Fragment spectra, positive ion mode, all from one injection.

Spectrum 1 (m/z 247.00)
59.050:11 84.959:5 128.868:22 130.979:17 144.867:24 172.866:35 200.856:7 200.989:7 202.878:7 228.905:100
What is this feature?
Likely inorganic or metal-containing ion. A better scan would help confirm this. RT 31 s.

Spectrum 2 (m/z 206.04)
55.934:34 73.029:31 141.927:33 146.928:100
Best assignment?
Likely inorganic or metal-containing ion. A better scan would help confirm this. RT 32 s.

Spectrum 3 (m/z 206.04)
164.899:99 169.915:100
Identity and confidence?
Likely inorganic or metal-containing ion. A better scan would help confirm this. RT 34 s.

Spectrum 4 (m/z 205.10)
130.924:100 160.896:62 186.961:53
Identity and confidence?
Likely inorganic or metal-containing ion. A better scan would help confirm this. RT 35 s.

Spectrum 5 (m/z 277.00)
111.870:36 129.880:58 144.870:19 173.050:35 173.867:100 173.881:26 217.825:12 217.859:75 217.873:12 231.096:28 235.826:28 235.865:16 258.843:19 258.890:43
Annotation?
Likely inorganic or metal-containing ion. RT 37 s.

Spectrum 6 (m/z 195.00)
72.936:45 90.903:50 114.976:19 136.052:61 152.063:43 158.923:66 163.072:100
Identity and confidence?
Likely inorganic or metal-containing ion. A better scan would help confirm this. RT 38 s.

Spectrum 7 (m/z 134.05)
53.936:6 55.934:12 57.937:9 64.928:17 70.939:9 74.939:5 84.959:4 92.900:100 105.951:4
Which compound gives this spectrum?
Likely inorganic or metal-containing ion. RT 39 s.

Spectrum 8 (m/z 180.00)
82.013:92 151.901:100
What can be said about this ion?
Likely inorganic or metal-containing ion. A better scan would help confirm this. RT 40 s.

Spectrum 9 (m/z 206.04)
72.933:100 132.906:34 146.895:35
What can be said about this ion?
Likely inorganic or metal-containing ion. A better scan would help confirm this. RT 41 s.

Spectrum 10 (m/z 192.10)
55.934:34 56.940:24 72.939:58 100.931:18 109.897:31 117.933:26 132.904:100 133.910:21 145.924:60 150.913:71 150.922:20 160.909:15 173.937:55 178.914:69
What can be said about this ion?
Likely inorganic or metal-containing ion. RT 41 s.

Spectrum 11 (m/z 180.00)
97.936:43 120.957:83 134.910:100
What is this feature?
Likely inorganic or metal-containing ion. A better scan would help confirm this. RT 45 s.

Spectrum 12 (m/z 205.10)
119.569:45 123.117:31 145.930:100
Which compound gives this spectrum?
Likely inorganic or metal-containing ion. A better scan would help confirm this. RT 47 s.

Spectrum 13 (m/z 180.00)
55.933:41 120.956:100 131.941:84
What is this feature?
Likely inorganic or metal-containing ion. A better scan would help confirm this. RT 47 s.

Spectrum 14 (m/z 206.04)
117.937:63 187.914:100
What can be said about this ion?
Likely inorganic or metal-containing ion. A better scan would help confirm this. RT 48 s.

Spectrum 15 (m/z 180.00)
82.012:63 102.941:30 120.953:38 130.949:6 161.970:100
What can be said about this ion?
Likely inorganic or metal-containing ion. RT 52 s.

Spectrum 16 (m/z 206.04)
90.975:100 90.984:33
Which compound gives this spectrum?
Likely inorganic or metal-containing ion. A better scan would help confirm this. RT 55 s.

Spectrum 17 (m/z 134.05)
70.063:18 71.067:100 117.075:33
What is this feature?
Likely inorganic or metal-containing ion. A better scan would help confirm this. RT 55 s.

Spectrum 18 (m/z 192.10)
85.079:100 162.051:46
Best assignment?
Likely inorganic or metal-containing ion. A better scan would help confirm this. RT 56 s.

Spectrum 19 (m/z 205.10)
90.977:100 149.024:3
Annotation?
Likely inorganic or metal-containing ion. A better scan would help confirm this. RT 56 s.

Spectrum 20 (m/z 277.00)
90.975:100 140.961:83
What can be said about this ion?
Likely inorganic or metal-containing ion. A better scan would help confirm this. RT 56 s.

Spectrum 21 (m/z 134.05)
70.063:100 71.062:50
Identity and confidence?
Likely inorganic or metal-containing ion. A better scan would help confirm this. RT 58 s.

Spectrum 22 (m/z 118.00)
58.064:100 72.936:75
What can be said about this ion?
Likely inorganic or metal-containing ion. A better scan would help confirm this. RT 59 s.

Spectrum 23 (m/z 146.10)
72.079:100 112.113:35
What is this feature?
Likely inorganic or metal-containing ion. A better scan would help confirm this. RT 61 s.

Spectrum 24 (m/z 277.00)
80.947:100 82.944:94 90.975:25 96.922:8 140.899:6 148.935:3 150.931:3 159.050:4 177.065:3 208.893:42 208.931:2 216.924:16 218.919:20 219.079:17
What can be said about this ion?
Likely inorganic or metal-containing ion. RT 61 s.

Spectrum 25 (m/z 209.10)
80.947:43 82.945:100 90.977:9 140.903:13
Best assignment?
Likely inorganic or metal-containing ion. RT 62 s.

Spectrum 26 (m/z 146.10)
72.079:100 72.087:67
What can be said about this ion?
Likely inorganic or metal-containing ion. A better scan would help confirm this. RT 63 s.

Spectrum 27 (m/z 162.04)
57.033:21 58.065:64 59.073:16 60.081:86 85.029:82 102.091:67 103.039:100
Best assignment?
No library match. Formula: undetermined. RT 64 s.

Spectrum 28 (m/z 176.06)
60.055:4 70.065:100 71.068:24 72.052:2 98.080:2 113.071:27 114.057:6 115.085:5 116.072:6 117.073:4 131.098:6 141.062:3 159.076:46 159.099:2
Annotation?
Likely inorganic or metal-containing ion. A better scan would help confirm this. RT 64 s.

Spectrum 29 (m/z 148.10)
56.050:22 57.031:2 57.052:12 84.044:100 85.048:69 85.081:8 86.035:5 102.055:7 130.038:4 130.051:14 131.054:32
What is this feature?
Likely inorganic or metal-containing ion. A better scan would help confirm this. RT 65 s.

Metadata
Species: Mus musculus
Instrument: ABI Sciex 5600 TripleTOF
Material: serum
Genotype: wild type
Treatment: untreated control
Sample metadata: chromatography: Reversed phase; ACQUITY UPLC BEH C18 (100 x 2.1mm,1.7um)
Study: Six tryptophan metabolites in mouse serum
